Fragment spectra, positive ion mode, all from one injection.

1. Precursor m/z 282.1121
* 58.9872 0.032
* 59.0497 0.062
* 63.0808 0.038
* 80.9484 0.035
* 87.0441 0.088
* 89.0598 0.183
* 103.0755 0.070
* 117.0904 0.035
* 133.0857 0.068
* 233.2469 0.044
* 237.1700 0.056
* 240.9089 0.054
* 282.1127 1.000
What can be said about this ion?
By mass alone: 89.0598 C4H9O2+, 87.0441 C4H7O2+, 59.0497 C3H7O+. Elutes at 1.9 min.

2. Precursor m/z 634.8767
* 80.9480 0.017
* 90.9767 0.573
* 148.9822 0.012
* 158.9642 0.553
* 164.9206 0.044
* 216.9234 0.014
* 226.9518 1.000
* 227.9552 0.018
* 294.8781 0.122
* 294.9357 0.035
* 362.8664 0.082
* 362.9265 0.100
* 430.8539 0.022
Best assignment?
Reads as inorganic or metal-containing ion. (p = 0.80). Elutes at 0.3 min.

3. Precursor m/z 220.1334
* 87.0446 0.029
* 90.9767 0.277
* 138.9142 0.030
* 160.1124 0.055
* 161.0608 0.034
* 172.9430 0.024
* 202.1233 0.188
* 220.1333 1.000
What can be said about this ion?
Ion formula probably C13H18NO2+. Elutes at 1.7 min.

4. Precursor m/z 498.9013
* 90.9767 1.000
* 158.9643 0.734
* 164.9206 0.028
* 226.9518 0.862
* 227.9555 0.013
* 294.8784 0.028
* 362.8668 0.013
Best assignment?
Probably not a sample metabolite as such: salt cluster ion, C7H3O10F6Na6+. (p = 0.96). Elutes at 0.3 min.

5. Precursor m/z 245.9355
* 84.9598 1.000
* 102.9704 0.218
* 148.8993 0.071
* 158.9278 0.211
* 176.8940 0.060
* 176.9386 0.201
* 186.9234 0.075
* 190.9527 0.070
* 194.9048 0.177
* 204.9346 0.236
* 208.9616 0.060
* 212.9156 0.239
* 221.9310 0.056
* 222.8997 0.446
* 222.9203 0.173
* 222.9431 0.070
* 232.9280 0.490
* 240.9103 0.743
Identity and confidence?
Reads as inorganic or metal-containing ion. (p = 0.65). Elutes at 0.3 min.

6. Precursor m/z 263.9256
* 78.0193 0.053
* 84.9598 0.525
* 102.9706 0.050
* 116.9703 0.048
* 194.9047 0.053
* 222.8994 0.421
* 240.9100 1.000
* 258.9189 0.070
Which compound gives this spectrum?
Reads as inorganic or metal-containing ion. (p = 0.80). Elutes at 0.8 min.

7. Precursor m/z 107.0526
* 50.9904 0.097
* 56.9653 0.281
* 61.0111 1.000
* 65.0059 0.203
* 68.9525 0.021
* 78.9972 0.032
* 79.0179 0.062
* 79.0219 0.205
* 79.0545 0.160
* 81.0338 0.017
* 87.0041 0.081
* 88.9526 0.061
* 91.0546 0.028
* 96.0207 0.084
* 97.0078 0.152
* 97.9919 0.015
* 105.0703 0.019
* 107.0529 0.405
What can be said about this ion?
Ion formula probably C4H11OS+. This spectrum alone may not be enough to confirm it. (p = 0.82). Elutes at 0.4 min.
Ranked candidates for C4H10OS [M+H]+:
- Diethyl sulfoxide, CCS(=O)CC: 0.23
- C=[SH](=O)CCC: 0.03
- not listed: 0.74

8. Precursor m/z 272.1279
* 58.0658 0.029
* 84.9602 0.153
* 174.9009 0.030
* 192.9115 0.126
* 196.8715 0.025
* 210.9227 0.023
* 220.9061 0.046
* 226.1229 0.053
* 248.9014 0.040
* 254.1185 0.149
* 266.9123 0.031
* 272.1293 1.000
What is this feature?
Ion C16H18NO3+, likely [M+H]+ of C16H17NO3; structure open. Elutes at 2.0 min.

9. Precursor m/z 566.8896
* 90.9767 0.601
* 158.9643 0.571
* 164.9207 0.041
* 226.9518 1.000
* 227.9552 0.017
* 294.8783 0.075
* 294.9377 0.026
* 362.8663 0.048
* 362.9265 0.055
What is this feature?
Reads as inorganic or metal-containing ion. (p = 0.80). Elutes at 0.3 min.

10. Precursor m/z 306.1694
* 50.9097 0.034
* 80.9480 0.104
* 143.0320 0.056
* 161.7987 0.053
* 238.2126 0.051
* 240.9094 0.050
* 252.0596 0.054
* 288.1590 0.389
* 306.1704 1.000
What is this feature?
Ion formula probably C17H24NO4+. (p = 0.65). Elutes at 1.9 min.

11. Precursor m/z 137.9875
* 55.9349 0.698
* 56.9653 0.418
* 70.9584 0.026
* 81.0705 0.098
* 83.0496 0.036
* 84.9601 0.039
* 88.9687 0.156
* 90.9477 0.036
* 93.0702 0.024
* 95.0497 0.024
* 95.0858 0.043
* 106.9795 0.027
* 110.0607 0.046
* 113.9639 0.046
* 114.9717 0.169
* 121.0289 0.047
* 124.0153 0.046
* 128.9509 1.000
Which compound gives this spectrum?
Reads as inorganic or metal-containing ion. (p = 0.80). Elutes at 0.4 min.

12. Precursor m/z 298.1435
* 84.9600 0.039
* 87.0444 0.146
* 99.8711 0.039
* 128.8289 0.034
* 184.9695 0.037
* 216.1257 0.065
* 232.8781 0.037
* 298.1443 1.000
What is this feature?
Ion formula probably C18H20NO3+. Elutes at 1.9 min.

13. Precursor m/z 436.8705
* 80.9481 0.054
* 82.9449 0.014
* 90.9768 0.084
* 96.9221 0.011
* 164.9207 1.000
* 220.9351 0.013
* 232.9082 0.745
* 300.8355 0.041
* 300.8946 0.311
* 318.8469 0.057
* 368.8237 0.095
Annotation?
Reads as inorganic or metal-containing ion. (p = 0.80). Elutes at 0.3 min.

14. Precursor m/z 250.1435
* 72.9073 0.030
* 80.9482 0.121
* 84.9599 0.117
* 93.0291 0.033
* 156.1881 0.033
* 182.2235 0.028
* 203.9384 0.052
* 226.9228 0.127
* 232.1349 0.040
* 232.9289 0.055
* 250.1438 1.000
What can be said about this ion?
The ion is C14H20NO3+. A better scan would help confirm this. Elutes at 1.6 min.

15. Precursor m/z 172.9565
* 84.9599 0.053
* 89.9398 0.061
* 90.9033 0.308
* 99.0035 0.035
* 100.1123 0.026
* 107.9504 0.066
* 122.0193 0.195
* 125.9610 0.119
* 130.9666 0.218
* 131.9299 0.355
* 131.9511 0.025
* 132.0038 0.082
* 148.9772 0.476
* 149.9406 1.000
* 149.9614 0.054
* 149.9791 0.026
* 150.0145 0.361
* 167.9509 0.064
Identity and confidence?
Reads as inorganic or metal-containing ion. (p = 0.80). Elutes at 0.2 min.

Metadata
Source given for the study: environmental samples
Mass spectrometer: Q Exactive
Preparation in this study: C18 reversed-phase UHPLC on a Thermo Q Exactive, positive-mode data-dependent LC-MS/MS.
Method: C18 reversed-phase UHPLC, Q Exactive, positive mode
Title: EMP 500 Metabolomics
